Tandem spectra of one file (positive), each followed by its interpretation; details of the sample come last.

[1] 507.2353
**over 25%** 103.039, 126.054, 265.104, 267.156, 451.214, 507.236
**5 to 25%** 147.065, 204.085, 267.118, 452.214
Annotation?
Small ions: 103.039 C4H7O3+. Elutes at 191 s.

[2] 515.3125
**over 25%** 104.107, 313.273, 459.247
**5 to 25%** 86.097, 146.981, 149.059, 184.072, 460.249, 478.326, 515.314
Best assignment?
Small ions: 104.107 C5H14NO+, 86.097 C5H12N+. Elutes at 392 s.

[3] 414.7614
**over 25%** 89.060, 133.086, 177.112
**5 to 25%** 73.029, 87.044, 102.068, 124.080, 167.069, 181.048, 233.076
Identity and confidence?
Small ions: 133.086 C6H13O3+, 89.060 C4H9O2+, 87.044 C4H7O2+, 73.029 C3H5O2+. Elutes at 224 s.

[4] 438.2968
**over 25%** 89.061, 155.070 [C8H11O3+], 266.283 [C18H36N+], 284.293
**5 to 25%** 111.045 [C6H7O2+], 157.085 [C8H13O3+], 163.132 [C8H19O3+], 173.080, 267.286, 438.299 [C21H45NO6P+ precursor]
Which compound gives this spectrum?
Tentatively the lipid LPE O-16:1 (C21H44NO6P, [M+H]+). Confidence 0.53. Elutes at 400 s.

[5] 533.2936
**over 25%** 533.293 [C24H46NaO11+ precursor]
**5 to 25%** 363.161 [C14H28NaO9+], 475.286 [C22H44NaO9+]
**up to 5%** 167.108, 197.152, 305.157 [C12H26NaO7+], 364.165, 471.169, 476.289, 531.288
Best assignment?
Best ion formula, uncertain: C24H46NaO11+. This ion alone may not settle the call. Confidence 0.62. Elutes at 308 s.

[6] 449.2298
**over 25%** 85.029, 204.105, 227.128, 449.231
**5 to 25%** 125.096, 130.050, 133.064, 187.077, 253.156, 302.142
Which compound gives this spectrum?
Small ions: 130.050 C5H8NO3+, 125.096 C8H13O+. Elutes at 219 s.

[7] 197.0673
**over 25%** 140.045 [C5H6N3O2+]
**5 to 25%** 95.056, 96.070, 105.032, 141.049, 151.122, 158.056 [C5H8N3O3+], 179.119, 182.042, 197.067 [C7H9N4O3+ precursor]
Annotation?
Likely formula C7H8N4O3 ([M+H]+, ion C7H9N4O3+). Likely class: Imidazopyrimidines. This scan alone may not settle the call. Confidence 0.93. Elutes at 50 s.
Ranked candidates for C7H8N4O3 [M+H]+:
1,7-dimethyluric acid, Cn1c(=O)[nH]c2[nH]c(=O)n(C)c2c1=O, p=0.41
COc1nc2[nH]c(O)nc2c(=O)n1C (in silico), p=0.05
1,9-dimethyluric acid, Cn1c(=O)[nH]c2c([nH]c(=O)n2C)c1=O, p=0.04
something else, p=0.50

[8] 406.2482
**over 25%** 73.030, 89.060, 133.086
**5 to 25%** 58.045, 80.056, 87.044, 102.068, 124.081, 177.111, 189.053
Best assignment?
Small ions: 133.086 C6H13O3+, 89.060 C4H9O2+, 87.044 C4H7O2+. Elutes at 224 s.

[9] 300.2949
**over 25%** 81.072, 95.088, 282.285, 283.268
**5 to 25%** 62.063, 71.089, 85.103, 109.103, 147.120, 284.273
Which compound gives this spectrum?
Precursor loses NH3 to 283.268, H2O to 282.285. Elutes at 448 s.

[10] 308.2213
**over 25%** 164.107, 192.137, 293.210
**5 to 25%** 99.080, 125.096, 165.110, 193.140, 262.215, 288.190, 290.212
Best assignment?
Likely formula C18H29NO3 ([M+H]+, ion C18H30NO3+). Elutes at 380 s.

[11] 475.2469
**over 25%** 85.029 [C4H5O2+], 253.143 [C14H21O4+], 475.247 [C22H39N2O7S+ precursor]
**5 to 25%** 122.026, 130.085 [C6H12NO2+], 144.102 [C7H14NO2+], 151.111 [C10H15O+], 164.036, 254.146, 283.241 [C21H31+]
Identity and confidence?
Likely formula C22H38N2O7S ([M+H]+, ion C22H39N2O7S+). Confidence 0.78. Elutes at 247 s.
Ranked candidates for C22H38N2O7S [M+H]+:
CCCCCC=CC(CC(=O)OC(CC(=O)[O-])C[N+](C)(C)C)SCC(NC(C)=O)C(=O)O (in silico), p=0.17
something else, p=0.83

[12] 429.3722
**over 25%** 165.090 [C10H13O2+]
**5 to 25%** 149.099, 163.113, 164.081, 166.096, 177.090 [C11H13O2+], 205.124, 219.135, 384.362, 429.371 [C29H49O2+ precursor]
Which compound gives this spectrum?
Ion formula C29H49O2+; adduct and structure open. Likely class: Prenol lipids. This scan alone may not settle the call. Confidence 0.96. Elutes at 695 s.
Ranked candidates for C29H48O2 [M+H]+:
Cc1c(C)c2c(c(C)c1O)CCC(C)(C=CCC(C)CCCC(C)CCCC(C)C)O2, p=0.23
something else, p=0.77

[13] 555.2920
**over 25%** 155.009 [C3H8O5P+], 313.273 [C19H37O3+]
**5 to 25%** 95.086 [C7H11+], 98.985, 125.095, 239.239, 314.275, 337.102, 553.209, 553.336
Which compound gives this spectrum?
Best ion formula, uncertain: C25H48O11P+. This ion alone may not settle the call. Confidence 0.80. Elutes at 381 s.

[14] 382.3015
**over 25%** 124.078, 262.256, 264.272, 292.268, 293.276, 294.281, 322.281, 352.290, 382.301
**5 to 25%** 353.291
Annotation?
Precursor loses CH2O to 352.290, C2H4O2 to 322.281. Elutes at 456 s.

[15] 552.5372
**over 25%** 250.254, 264.269 [C18H34N+]
**5 to 25%** 236.237 [C16H30N+], 251.257, 252.269 [C17H34N+], 265.272, 268.262 [C17H34NO+], 278.285 [C19H36N+], 282.279 [C18H36NO+]
**up to 5%** 266.278
Which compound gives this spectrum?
Tentatively the lipid Cer 35:1;O2 (C35H69NO3, [M+H]+). Confidence 0.59. Elutes at 670 s.

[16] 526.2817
**over 25%** 428.315 [C27H42NO3+], 429.318, 526.282 [C27H44NO7S+ precursor]
**5 to 25%** 382.309 [C26H40NO+], 383.312, 446.325 [C27H44NO4+]
**up to 5%** 400.318, 430.321, 447.329, 480.279
Identity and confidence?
Best ion formula, uncertain: C27H44NO7S+. Confidence 0.53. Elutes at 245 s.

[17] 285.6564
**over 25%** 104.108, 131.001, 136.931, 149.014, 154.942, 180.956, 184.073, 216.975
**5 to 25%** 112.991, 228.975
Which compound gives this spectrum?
Unassigned. Elutes at 392 s.

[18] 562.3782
**over 25%** 89.061 [C4H9O2+], 131.105, 133.086 [C6H13O3+], 158.117 [C8H16NO2+], 159.119, 177.112 [C8H17O4+], 257.226 [C19H29+], 258.231, 560.315
**5 to 25%** 161.133 [C12H17+]
Annotation?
Best ion formula, uncertain: C25H56NO12+. Likely class: Organooxygen compounds. Confidence 0.79. Elutes at 245 s.

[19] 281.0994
**over 25%** 136.062 [C5H6N5+], 162.040 [C6H4N5O+]
**5 to 25%** 105.038, 119.033 [C4H7O4+], 197.012, 215.024
Best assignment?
[M+H]+ of C10H12N6O4; best candidate, uncertain: 3-hydroxy-2-(7H-purin-6-ylcarbamoylamino)butanoic acid, CC(O)C(NC(=O)Nc1ncnc2nc[nH]c12)C(=O)O. Confidence 0.64. Elutes at 55 s.
Ranked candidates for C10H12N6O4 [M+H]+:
3-hydroxy-2-(7H-purin-6-ylcarbamoylamino)butanoic acid, CC(O)C(NC(=O)Nc1ncnc2nc[nH]c12)C(=O)O, p=0.64
something else, p=0.36

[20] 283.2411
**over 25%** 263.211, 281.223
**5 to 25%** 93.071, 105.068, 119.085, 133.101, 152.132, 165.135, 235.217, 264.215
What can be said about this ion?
Ion formula C21H31+; adduct and structure open. This ion alone may not settle the call. Some main peaks are unassigned, so the spectrum may be mixed. Elutes at 251 s.

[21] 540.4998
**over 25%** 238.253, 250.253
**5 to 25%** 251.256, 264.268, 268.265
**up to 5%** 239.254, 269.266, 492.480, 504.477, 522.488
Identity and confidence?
Candidate ion formulas, none certain: C33H66NO4+ (score 0.77, explains 48%). The first would be C33H65NO4 as [M+H]+. Under C33H66NO4+: assigned ions: 264.268 C18H34N+, 250.253 C17H32N+, 238.253 C16H32N+. Elutes at 613 s.

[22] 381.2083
**over 25%** 95.086 [C7H11+], 107.086 [C8H11+], 133.101 [C10H13+], 159.116 [C12H15+], 175.147, 187.148 [C14H19+], 189.163 [C14H21+], 283.241 [C21H31+], 381.208 [C21H33O4S+ precursor]
**5 to 25%** 147.115
Which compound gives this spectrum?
Best ion formula, uncertain: C21H33O4S+. Likely class: Steroids and steroid derivatives. Confidence 0.74. Elutes at 266 s.

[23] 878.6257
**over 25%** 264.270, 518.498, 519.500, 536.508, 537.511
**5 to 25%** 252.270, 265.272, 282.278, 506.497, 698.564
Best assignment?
Precursor loses C6H12O6 to 698.564. Elutes at 562 s.

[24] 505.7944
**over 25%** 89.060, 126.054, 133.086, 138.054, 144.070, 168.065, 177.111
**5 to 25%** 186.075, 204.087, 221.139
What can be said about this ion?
Small ions: 133.086 C6H13O3+. Elutes at 235 s.

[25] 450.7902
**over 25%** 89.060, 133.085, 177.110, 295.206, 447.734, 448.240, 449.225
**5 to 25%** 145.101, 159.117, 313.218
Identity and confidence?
Small ions: 159.117 C12H15+, 145.101 C11H13+, 89.060 C4H9O2+. Elutes at 228 s.

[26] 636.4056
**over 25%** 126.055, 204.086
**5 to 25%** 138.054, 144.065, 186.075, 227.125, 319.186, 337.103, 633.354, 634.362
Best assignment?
Small ions: 144.065 C6H10NO3+, 126.055 C6H8NO2+. Elutes at 338 s.

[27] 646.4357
**over 25%** 133.086 [C6H13O3+], 197.153 [C12H21O2+], 337.105
**5 to 25%** 89.060 [C4H9O2+], 149.059 [C9H9O2+], 177.111, 198.156, 204.087 [C8H14NO5+], 459.281, 611.402 [C30H59O12+]
What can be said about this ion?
Best ion formula, uncertain: C30H64NO13+. Confidence 0.60. Elutes at 312 s.

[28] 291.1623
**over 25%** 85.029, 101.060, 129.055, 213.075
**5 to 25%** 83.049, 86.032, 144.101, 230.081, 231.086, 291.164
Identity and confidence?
Small ions: 129.055 C6H9O3+, 101.060 C5H9O2+, 85.029 C4H5O2+, 83.049 C5H7O+. Elutes at 39 s.

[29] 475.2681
**over 25%** 163.075 [C10H11O2+], 281.226 [C21H29+], 299.235 [C21H31O+]
**5 to 25%** 105.033 [C7H5O+], 133.102 [C10H13+], 147.116 [C11H15+], 161.133 [C12H17+], 239.128 [C13H19O4+], 261.110, 300.240
Identity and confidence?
Best ion formula, uncertain: C27H39O7+. Confidence 0.68. Elutes at 279 s.

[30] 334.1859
**over 25%** 105.034 [C7H5O+], 149.059 [C9H9O2+]
**5 to 25%** 150.063
**up to 5%** 85.029 [C4H5O2+], 106.036, 109.065, 137.060 [C8H9O2+], 151.065, 155.070, 334.186 [C15H28NO7+ precursor]
Which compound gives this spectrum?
Best ion formula, uncertain: C15H28NO7+. This spectrum alone may not be enough to confirm it. Confidence 0.70. Elutes at 42 s.

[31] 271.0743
**over 25%** 140.016 [C6H6NOS+]
**5 to 25%** 141.019, 166.032 [C8H8NOS+], 208.043 [C10H10NO2S+]
**up to 5%** 96.044, 120.081, 142.012, 149.005, 167.037, 182.026 [C8H8NO2S+ (piece *Sc1cc(NC(C)=O)ccc1O)]
What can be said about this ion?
[M+H]+ of C11H14N2O4S, probably 3-(Cystein-S-yl)paracetamol, CC(=O)Nc1ccc(O)c(SCC(N)C(=O)O)c1. Likely class: Carboxylic acids and derivatives. Confidence 0.75. Elutes at 31 s.
Ranked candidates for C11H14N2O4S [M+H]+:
3-(Cystein-S-yl)paracetamol, CC(=O)Nc1ccc(O)c(SCC(N)C(=O)O)c1, p=0.75
something else, p=0.25

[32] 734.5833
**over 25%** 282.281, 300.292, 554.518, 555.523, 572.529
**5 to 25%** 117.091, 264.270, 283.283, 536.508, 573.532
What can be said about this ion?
Precursor loses C6H10O5 to 572.529. Small ions: 117.091 C6H13O2+. Elutes at 567 s.

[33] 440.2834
**over 25%** 103.039 [C4H7O3+], 149.059 [C9H9O2+], 197.153 [C12H21O2+]
**5 to 25%** 89.059 [C4H9O2+], 105.033 [C7H5O+], 133.085 [C6H13O3+], 135.116 [C10H15+], 153.128, 198.156, 275.109
Best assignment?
Likely formula C20H38O9 ([M+NH4]+, ion C20H42NO9+). This scan alone may not settle the call. Confidence 0.74. Elutes at 304 s.

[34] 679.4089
**over 25%** 89.060 [C4H9O2+], 133.085 [C6H13O3+], 177.112 [C8H17O4+], 337.103, 365.135
**5 to 25%** 87.045 [C4H7O2+], 131.068, 134.089, 221.137 [C10H21O5+], 366.140
Identity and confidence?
[M+H]+ of C30H62O16; best candidate, uncertain: HO-PEG15-OH, OCCOCCOCCOCCOCCOCCOCCOCCOCCOCCOCCOCCOCCOCCOCCO. Likely class: Organooxygen compounds. Confidence 0.60. Elutes at 213 s.
Ranked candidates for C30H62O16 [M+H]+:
HO-PEG15-OH, OCCOCCOCCOCCOCCOCCOCCOCCOCCOCCOCCOCCOCCOCCOCCO, p=0.60
something else, p=0.40

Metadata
Sample origin: Homo sapiens
Mass spectrometer: maXis
Preparation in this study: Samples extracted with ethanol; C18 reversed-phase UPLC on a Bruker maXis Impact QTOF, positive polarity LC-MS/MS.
Method: C18 RP-UPLC maXis Impact positive mode
Material: feces
Clinical group: healthy late preterm infant
MassIVE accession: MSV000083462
